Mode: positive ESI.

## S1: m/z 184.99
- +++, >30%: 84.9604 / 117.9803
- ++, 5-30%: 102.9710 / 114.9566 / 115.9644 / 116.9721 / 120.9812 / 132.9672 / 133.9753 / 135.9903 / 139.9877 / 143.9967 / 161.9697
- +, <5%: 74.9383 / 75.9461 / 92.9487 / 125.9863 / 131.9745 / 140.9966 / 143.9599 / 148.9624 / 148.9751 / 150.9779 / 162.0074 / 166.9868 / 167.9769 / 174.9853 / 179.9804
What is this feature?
Likely inorganic or metal-containing ion. It comes off at 318 s. Energy setting: 30.

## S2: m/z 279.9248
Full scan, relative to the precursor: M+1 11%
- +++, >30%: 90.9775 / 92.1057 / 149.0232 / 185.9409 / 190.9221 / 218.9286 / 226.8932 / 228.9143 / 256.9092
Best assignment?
Likely inorganic or metal-containing ion. It comes off at 319 s. Energy setting: 30.

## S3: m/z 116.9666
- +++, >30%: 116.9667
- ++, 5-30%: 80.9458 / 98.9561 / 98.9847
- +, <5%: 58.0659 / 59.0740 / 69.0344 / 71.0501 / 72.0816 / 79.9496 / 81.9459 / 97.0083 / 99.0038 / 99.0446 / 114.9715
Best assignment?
No annotation. It comes off at 318 s. Energy setting: 30.

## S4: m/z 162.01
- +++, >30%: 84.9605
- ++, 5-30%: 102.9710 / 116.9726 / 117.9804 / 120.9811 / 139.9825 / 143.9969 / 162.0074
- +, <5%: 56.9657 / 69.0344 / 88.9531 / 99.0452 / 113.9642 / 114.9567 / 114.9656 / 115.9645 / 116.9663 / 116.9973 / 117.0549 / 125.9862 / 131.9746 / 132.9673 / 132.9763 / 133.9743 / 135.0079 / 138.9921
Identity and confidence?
Likely inorganic or metal-containing ion. The spectrum may be mixed. It comes off at 316 s. Energy setting: 30.

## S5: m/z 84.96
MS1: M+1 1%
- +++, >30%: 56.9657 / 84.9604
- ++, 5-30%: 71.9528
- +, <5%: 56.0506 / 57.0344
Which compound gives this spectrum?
Likely inorganic or metal-containing ion. It comes off at 320 s. Energy setting: 30.

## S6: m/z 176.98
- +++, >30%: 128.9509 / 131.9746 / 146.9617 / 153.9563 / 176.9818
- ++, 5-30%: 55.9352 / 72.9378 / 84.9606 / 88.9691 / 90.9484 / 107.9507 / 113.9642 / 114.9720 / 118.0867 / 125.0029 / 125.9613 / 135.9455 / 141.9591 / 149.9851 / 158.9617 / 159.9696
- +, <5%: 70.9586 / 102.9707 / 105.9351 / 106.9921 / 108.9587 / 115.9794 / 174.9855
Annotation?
Likely inorganic or metal-containing ion. The spectrum may be mixed. It comes off at 316 s. Energy setting: 30.

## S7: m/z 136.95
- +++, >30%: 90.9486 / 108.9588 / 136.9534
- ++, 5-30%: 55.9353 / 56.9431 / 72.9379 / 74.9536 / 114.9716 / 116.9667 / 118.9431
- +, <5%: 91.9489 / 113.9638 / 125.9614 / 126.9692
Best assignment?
Likely inorganic or metal-containing ion. It comes off at 319 s. Energy setting: 30.

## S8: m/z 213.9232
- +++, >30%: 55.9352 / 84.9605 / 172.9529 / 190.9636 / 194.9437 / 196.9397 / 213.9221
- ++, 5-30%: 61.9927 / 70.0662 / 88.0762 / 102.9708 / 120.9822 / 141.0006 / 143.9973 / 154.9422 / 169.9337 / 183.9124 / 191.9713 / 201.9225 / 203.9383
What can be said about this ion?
Likely inorganic or metal-containing ion. It comes off at 314 s. Energy setting: 30.

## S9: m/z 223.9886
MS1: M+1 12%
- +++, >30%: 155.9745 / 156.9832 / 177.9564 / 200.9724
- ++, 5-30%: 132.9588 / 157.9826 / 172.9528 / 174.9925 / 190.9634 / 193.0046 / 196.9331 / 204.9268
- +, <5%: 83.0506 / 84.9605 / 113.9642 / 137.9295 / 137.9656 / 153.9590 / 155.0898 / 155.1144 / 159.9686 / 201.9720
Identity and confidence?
Likely inorganic or metal-containing ion. It comes off at 315 s. Energy setting: 30.

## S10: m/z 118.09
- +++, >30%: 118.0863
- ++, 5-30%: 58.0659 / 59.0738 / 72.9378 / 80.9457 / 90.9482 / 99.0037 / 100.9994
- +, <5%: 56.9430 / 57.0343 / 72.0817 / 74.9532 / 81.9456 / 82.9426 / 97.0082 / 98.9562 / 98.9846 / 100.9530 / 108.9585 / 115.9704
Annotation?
Unassigned. It comes off at 321 s. Energy setting: 30.

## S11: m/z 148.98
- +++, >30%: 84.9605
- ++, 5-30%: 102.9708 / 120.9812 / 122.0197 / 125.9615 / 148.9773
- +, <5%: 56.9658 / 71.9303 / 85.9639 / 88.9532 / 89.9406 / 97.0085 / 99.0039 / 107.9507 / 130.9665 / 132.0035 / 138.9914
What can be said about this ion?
Likely inorganic or metal-containing ion. It comes off at 319 s. Energy setting: 30.

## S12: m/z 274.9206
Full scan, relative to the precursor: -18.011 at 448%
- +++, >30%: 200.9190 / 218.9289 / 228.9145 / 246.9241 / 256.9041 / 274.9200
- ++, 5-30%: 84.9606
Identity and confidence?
Likely inorganic or metal-containing ion. It comes off at 320 s. Energy setting: 30.

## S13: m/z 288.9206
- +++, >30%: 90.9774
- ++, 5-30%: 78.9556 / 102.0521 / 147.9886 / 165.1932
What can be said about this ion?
Likely inorganic or metal-containing ion. It comes off at 318 s. Energy setting: 30.

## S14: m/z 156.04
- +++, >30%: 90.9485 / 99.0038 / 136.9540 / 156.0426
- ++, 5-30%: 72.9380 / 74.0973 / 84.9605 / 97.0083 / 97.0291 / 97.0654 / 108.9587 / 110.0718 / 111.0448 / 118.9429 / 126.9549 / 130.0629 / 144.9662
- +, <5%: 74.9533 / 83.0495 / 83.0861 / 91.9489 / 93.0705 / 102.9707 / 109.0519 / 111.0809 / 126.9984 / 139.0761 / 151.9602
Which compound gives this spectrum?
Unknown. It comes off at 317 s. Energy setting: 30.

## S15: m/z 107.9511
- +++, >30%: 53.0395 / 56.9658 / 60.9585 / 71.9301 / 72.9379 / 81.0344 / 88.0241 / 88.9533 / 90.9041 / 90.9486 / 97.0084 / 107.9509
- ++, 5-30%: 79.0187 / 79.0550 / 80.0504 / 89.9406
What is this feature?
Reads as iron adduct ion (FeH4O3+). It comes off at 319 s. Energy setting: 30.

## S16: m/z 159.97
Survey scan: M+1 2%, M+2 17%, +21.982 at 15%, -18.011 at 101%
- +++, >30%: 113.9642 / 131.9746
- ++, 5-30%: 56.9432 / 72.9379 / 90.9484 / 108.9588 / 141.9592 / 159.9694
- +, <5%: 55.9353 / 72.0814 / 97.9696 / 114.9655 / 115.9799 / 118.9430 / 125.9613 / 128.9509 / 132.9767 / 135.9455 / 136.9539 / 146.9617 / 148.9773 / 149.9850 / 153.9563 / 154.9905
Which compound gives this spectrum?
Likely inorganic or metal-containing ion. It comes off at 317 s. Energy setting: 30.

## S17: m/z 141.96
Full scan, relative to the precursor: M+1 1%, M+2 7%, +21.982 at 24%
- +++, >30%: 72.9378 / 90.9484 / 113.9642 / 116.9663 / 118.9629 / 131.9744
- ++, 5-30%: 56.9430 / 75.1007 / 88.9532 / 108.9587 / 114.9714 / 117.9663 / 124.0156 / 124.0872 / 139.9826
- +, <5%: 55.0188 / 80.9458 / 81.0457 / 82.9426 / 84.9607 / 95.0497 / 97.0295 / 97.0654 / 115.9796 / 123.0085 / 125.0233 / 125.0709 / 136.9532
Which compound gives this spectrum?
Likely inorganic or metal-containing ion. It comes off at 318 s. Energy setting: 30.

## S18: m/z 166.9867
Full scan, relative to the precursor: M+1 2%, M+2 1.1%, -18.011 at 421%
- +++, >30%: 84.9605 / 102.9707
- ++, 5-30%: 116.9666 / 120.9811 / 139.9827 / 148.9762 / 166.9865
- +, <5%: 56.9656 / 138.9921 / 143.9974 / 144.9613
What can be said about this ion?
Likely inorganic or metal-containing ion. It comes off at 320 s. Energy setting: 30.

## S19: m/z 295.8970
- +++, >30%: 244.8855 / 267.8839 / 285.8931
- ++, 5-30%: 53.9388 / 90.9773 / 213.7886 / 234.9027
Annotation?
Likely inorganic or metal-containing ion. It comes off at 316 s. Energy setting: 30.

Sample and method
Species: Zea mays
MS platform: Thermo Q Exactive Orbitrap
Sample metadata: time: 16 days after pollination; material: Maize kernel; treatment: control temperature (normal day / normal night); method: positive mode; chromatography: Reversed phase; ACE Excel 2 C18-PFP (100 x 2.1mm, 2um)
Data set: 2014 Biotron Experiment Metabolites
Accession: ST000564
